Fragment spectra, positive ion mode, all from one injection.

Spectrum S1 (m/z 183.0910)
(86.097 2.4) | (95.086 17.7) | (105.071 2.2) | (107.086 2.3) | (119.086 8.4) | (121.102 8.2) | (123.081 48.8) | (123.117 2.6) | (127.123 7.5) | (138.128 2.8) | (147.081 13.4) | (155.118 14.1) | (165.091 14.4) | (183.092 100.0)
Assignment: Low-mass fragments fit 123.081 C8H11O+, 119.086 C9H11+. No confident formula. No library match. Eluted at 187 s.

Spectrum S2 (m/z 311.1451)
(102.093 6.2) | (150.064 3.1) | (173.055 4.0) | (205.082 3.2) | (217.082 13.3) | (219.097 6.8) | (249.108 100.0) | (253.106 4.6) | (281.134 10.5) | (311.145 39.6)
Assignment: C10H20N6NaO4+; most likely C10H20N6O4 as [M+Na]+. No structure assigned. Likely class: Organooxygen compounds. This ion alone may not settle the call. Eluted at 150 s.
Peak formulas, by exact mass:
  219.097 = C7H12N6NaO+ (loss of C3H8O3)
  249.108 = C8H14N6NaO2+ (loss of C2H6O2)
  281.134 = C9H18N6NaO3+ (loss of CH2O)
  311.145 = C10H20N6NaO4+ precursor

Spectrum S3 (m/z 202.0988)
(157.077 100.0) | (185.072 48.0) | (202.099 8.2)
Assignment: Best ion formula, uncertain: C11H12N3O+. Eluted at 148 s.
Peak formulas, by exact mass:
  157.077 = C10H9N2+ (loss of CH3NO)
  185.072 = C11H9N2O+ (loss of NH3)
  202.099 = C11H12N3O+ precursor

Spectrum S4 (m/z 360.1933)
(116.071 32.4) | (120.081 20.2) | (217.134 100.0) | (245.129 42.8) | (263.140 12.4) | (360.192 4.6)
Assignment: [M+H]+ of C19H25N3O4; probably Pro-Phe-Pro, O=C(NC(Cc1ccccc1)C(=O)N1CCCC1C(=O)O)C1CCCN1 or a near isomer. Likely class: Polypeptides. Eluted at 162 s.
Peak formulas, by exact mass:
  116.071 = C5H10NO2+
  120.081 = C8H10N+
  217.134 = C13H17N2O+
  245.129 = C14H17N2O2+
  263.140 = C14H19N2O3+ (loss of C5H7NO)
  360.192 = C19H26N3O4+ precursor
Structure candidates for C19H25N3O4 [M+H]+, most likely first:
  Pro-Phe-Pro, O=C(NC(Cc1ccccc1)C(=O)N1CCCC1C(=O)O)C1CCCN1 74%
  Phe-Pro-Pro, NC(Cc1ccccc1)C(=O)N1CCCC1C(=O)N1CCCC1C(=O)O 8%
  something else 18%

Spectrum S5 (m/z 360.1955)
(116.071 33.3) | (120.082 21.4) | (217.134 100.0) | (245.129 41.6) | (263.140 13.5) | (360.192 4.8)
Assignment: Low-mass fragments fit 120.082 C8H10N+, 116.071 C5H10NO2+. Possible markers: 120.082 (phenylalanine immonium). Formula candidates: C16H30N3O4S+ (100% of fragment height). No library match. Eluted at 181 s.

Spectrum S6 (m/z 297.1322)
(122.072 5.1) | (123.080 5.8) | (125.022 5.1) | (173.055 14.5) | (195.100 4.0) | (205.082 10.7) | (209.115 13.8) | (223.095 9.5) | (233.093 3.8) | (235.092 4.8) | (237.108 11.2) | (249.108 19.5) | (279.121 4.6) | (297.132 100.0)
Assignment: Precursor loses H2O to 279.121. Low-mass fragments fit 122.072 C6H8N3+. No confident formula. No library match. Eluted at 148 s.

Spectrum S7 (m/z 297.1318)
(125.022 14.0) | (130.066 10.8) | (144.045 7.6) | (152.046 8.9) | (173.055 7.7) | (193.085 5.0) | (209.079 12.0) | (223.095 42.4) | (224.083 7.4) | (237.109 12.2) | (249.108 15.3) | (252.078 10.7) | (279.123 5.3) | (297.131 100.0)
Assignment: Low-mass fragments fit 152.046 C6H6N3O2+, 130.066 C9H8N+. Possible markers: 130.066 (indole methylene). No confident formula. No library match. Eluted at 178 s.

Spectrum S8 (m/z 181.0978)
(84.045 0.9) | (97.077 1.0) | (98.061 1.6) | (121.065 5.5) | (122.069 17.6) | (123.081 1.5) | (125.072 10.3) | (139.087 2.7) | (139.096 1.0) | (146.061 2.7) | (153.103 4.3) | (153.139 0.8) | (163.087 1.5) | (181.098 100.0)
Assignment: The ion is C9H13N2O2+. Eluted at 160 s.
Peak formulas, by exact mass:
  84.045 = C4H6NO+ (loss of C5H7NO)
  97.077 = C5H9N2+ (loss of C4H4O2)
  98.061 = C5H8NO+ (loss of C4H5NO)
  121.065 = C8H9O+ (loss of CH4N2O)
  123.081 = C8H11O+ (loss of CH2N2O)
  125.072 = C6H9N2O+ (loss of C3H4O)
  139.087 = C7H11N2O+ (loss of C2H2O)
  146.061 = C9H8NO+ (loss of H2O + NH3)
  153.103 = C8H13N2O+ (loss of CO)
  163.087 = C9H11N2O+ (loss of H2O)
  181.098 = C9H13N2O2+ precursor

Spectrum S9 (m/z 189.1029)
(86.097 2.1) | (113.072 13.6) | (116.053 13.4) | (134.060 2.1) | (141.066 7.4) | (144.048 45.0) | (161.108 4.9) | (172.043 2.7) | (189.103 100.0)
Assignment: Best ion formula, uncertain: C11H13N2O+. Eluted at 126 s.

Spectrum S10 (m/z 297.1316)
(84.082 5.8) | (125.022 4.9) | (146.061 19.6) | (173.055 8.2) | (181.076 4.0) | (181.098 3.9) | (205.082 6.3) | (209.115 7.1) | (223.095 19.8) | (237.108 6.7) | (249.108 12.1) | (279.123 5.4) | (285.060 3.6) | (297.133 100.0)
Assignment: Low-mass fragments fit 84.082 C5H10N+. Possible markers: 84.082 (lysine or pipecolate immonium). No confident formula. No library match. Eluted at 160 s.

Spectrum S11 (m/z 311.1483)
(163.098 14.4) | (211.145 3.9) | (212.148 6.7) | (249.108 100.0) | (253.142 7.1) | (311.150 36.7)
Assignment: Best ion formula, uncertain: C14H24NaO6+. This spectrum alone may not be enough to confirm it. Eluted at 178 s.

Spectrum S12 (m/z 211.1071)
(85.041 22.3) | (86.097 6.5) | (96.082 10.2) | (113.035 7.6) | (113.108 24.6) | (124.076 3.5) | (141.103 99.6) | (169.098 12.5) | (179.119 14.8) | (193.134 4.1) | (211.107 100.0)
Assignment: Precursor loses C2H2O to 169.098. Low-mass fragments fit 169.098 C8H13N2O2+, 141.103 C7H13N2O+, 113.108 C6H13N2+, 113.035 C4H5N2O2+, 96.082 C6H10N+, 86.097 C5H12N+, 85.041 C3H5N2O+. No confident formula. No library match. Eluted at 97 s.

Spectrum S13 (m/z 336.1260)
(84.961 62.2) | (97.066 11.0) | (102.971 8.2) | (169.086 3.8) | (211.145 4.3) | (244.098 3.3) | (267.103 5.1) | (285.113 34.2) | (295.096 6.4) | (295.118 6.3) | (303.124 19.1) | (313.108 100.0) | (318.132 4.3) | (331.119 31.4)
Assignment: Probably not a sample metabolite as such: calcium adduct ion, CaC14H22N3O4+. Eluted at 185 s.

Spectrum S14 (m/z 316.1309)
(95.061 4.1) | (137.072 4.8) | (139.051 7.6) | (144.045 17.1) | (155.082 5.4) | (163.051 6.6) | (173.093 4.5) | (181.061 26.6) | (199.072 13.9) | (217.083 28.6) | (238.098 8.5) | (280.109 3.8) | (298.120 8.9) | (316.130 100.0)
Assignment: C16H18N3O4+; most likely C16H17N3O4 as [M+H]+. No structure assigned. Likely class: Indoles and derivatives. Eluted at 147 s.
Peak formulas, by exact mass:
  95.061 = C5H7N2+
  137.072 = C7H9N2O+
  139.051 = C6H7N2O2+
  144.045 = C9H6NO+
  155.082 = C7H11N2O2+
  163.051 = C8H7N2O2+
  173.093 = C7H13N2O3+
  181.061 = C8H9N2O3+
  199.072 = C8H11N2O4+
  238.098 = C14H12N3O+ (loss of C2H6O3)
  280.109 = C16H14N3O2+ (loss of 2 H2O)
  298.120 = C16H16N3O3+ (loss of H2O)
  316.130 = C16H18N3O4+ precursor

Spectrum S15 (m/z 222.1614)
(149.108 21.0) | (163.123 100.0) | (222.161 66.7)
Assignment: C12H20N3O+; most likely C12H19N3O as [M+H]+. No structure assigned. Eluted at 181 s.
Peak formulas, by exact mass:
  149.108 = C9H13N2+ (loss of C3H7NO)
  163.123 = C10H15N2+ (loss of C2H5NO)
  222.161 = C12H20N3O+ precursor

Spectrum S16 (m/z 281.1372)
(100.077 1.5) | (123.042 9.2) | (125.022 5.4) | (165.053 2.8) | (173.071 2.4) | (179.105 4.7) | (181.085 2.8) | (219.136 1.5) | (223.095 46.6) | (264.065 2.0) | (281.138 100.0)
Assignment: C13H22NaO5+; most likely C13H22O5 as [M+Na]+. No structure assigned. Eluted at 164 s.
Peak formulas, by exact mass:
  123.042 = C5H8NaO2+
  125.022 = C4H6NaO3+
  165.053 = C7H10NaO3+
  179.105 = C9H16NaO2+
  181.085 = C8H14NaO3+
  223.095 = C10H16NaO4+ (loss of C3H6O)
  281.138 = C13H22NaO5+ precursor

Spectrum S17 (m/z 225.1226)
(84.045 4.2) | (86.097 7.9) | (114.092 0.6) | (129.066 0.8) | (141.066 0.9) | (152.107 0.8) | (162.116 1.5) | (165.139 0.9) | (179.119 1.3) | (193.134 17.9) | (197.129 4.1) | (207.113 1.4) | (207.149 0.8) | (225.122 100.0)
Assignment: Low-mass fragments fit 165.139 C10H17N2+, 141.066 C6H9N2O2+, 86.097 C5H12N+, 84.045 C4H6NO+. Possible markers: 86.097 (leucine or isoleucine immonium), 84.045 (glutamate or glutamine fragment). No confident formula. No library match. Eluted at 125 s.

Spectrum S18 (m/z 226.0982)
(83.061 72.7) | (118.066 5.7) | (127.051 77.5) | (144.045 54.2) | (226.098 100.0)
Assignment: C13H12N3O+; most likely C13H11N3O as [M+H]+. No structure assigned. Eluted at 173 s.
Peak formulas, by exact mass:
  83.061 = C4H7N2+
  118.066 = C8H8N+
  144.045 = C9H6NO+ (loss of C4H6N2)
  226.098 = C13H12N3O+ precursor
Structure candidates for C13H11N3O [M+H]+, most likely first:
  1H-indol-3-yl-(1-methylimidazol-2-yl)methanone, Cn1ccnc1C(=O)c1c[nH]c2ccccc12 15%
  Cc1c[nH]c(C(=O)c2c[nH]c3ccccc23)n1 (in silico) 3%
  something else 82%

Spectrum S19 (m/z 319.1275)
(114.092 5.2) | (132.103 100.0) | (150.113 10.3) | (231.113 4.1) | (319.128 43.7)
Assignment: Low-mass fragments fit 150.113 C6H16NO3+, 132.103 C6H14NO2+, 114.092 C6H12NO+. Formula candidates: C14H20N2NaO5+ (81% of fragment height). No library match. Eluted at 113 s.

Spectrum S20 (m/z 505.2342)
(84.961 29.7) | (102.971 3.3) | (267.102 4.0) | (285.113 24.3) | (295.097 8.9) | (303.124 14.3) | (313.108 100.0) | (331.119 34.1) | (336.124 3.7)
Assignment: Formula candidates: C29H33N2O6+ (82% of fragment height). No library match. Eluted at 186 s.

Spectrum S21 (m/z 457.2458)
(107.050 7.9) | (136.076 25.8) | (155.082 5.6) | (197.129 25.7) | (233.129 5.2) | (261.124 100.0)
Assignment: [M+H]+ of C24H32N4O5; a weak lead is Mabetailiamide, CC(C)C1NC(=O)C2CCCN2C(=O)C(Cc2ccc(O)cc2)NC(=O)C2CCCN2C1=O or something close to it. Eluted at 134 s.
Peak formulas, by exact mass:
  107.050 = C7H7O+
  136.076 = C8H10NO+
  155.082 = C7H11N2O2+
  197.129 = C10H17N2O2+
  233.129 = C13H17N2O2+
  261.124 = C14H17N2O3+
Structure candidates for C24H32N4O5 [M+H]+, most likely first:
  Mabetailiamide, CC(C)C1NC(=O)C2CCCN2C(=O)C(Cc2ccc(O)cc2)NC(=O)C2CCCN2C1=O 59%
  something else 41%

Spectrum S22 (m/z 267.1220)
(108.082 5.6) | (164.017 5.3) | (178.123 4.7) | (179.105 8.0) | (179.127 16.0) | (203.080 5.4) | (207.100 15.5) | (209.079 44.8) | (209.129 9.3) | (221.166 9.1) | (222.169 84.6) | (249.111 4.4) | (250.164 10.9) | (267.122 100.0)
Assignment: Best ion formula, uncertain: C12H20NaO5+. A better scan would help confirm this. Eluted at 156 s.

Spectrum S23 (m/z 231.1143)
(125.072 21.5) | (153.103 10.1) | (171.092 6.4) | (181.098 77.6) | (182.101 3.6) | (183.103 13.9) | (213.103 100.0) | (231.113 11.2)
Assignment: C13H15N2O2+; most likely C13H14N2O2 as [M+H]+. No structure assigned. A better scan would help confirm this. Eluted at 142 s.
Peak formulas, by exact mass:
  125.072 = C6H9N2O+
  171.092 = C11H11N2+ (loss of C2H4O2)
  181.098 = C9H13N2O2+ (loss of C4H2)
  213.103 = C13H13N2O+ (loss of H2O)
  231.113 = C13H15N2O2+ precursor
Structure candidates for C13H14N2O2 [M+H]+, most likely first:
  9-amino-1,2,3,4-tetrahydroacridine-1,3-diol, Nc1c2c(nc3ccccc13)CC(O)CC2O 12%
  something else 88%

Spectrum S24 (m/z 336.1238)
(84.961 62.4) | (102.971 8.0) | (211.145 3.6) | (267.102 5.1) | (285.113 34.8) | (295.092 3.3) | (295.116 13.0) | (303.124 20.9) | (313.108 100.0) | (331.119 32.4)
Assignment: Probably not a sample metabolite as such: calcium adduct ion, CaC14H22N3O4+. Eluted at 185 s.

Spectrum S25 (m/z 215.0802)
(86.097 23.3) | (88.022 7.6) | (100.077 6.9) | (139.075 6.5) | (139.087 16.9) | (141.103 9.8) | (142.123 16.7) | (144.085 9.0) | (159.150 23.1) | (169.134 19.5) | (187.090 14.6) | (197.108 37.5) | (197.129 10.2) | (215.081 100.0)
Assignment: Low-mass fragments fit 139.087 C7H11N2O+, 100.077 C5H10NO+. No confident formula. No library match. Eluted at 151 s.

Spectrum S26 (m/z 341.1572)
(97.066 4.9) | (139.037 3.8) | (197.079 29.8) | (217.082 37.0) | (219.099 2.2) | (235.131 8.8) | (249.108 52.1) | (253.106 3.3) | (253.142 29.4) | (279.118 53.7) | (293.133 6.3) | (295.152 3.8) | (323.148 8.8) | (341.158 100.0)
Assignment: Precursor loses H2O to 323.148. Low-mass fragments fit 97.066 C6H9O+. No confident formula. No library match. Eluted at 186 s.

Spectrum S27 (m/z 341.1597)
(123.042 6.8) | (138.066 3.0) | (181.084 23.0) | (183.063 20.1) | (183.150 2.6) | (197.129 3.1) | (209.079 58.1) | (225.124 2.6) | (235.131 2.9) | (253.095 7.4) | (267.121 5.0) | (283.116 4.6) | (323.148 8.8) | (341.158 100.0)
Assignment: C15H26NaO7+; most likely C15H26O7 as [M+Na]+. No structure assigned. Eluted at 153 s.
Peak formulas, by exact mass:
  123.042 = C5H8NaO2+
  181.084 = C8H14NaO3+
  183.063 = C7H12NaO4+
  209.079 = C9H14NaO4+
  235.131 = C12H20NaO3+
  267.121 = C12H20NaO5+ (loss of C3H6O2)
  283.116 = C12H20NaO6+ (loss of C3H6O)
  323.148 = C15H24NaO6+ (loss of H2O)
  341.158 = C15H26NaO7+ precursor

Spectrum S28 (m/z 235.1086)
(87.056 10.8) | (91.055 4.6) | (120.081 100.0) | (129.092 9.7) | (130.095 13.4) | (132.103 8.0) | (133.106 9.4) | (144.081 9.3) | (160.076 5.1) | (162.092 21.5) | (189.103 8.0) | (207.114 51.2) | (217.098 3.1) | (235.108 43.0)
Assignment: [M+H]+ of C12H14N2O3; a weak lead is CYCLO(-PHE-SER), O=C1NC(Cc2ccccc2)C(=O)NC1CO or something close to it. Likely class: Carboxylic acids and derivatives. Eluted at 118 s.
Peak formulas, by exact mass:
  87.056 = C3H7N2O+
  91.055 = C7H7+
  120.081 = C8H10N+
  144.081 = C10H10N+ (loss of C2H5NO3)
  160.076 = C10H10NO+ (loss of C2H5NO2)
  162.092 = C10H12NO+ (loss of C2H3NO2)
  189.103 = C11H13N2O+ (loss of CH2O2)
  207.114 = C11H15N2O2+ (loss of CO)
  235.108 = C12H15N2O3+ precursor
Structure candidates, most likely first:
  CYCLO(-PHE-SER), O=C1NC(Cc2ccccc2)C(=O)NC1CO as [M+H]+ 60%
  Ser-phe, NC(CO)C(=O)NC(Cc1ccccc1)C(=O)O as [M+H-H2O]+ 6%
  something else 34%

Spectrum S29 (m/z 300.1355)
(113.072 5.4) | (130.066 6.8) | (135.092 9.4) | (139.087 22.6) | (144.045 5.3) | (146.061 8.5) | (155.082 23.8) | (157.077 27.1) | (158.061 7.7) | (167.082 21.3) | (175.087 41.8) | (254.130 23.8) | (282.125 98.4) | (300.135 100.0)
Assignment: [M+H]+ of C16H17N3O3; a weak lead is O=C1C2CC3(O)c4ccccc4NC3N2C(=O)C2CCCN12 or something close to it. Eluted at 185 s.
Peak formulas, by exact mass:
  113.072 = C5H9N2O+
  130.066 = C9H8N+
  135.092 = C8H11N2+
  139.087 = C7H11N2O+
  144.045 = C9H6NO+
  146.061 = C9H8NO+
  155.082 = C7H11N2O2+
  157.077 = C10H9N2+
  158.061 = C10H8NO+
  167.082 = C8H11N2O2+
  175.087 = C10H11N2O+
  254.130 = C15H16N3O+ (loss of CH2O2)
  282.125 = C16H16N3O2+ (loss of H2O)
  300.135 = C16H18N3O3+ precursor
Structure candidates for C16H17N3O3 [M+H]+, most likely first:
  O=C1C2CC3(O)c4ccccc4NC3N2C(=O)C2CCCN12 52%
  something else 48%

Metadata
Listed for the study as a whole: Epicoccum, Bacillus
MS platform: Q Exactive
Preparation in this study: Crude extracts of 1 L cultures grown for 1 week; analysed on a Q Exactive mass spectrometer.
Sample metadata: time: 1 week; material: crude extract of culture
Data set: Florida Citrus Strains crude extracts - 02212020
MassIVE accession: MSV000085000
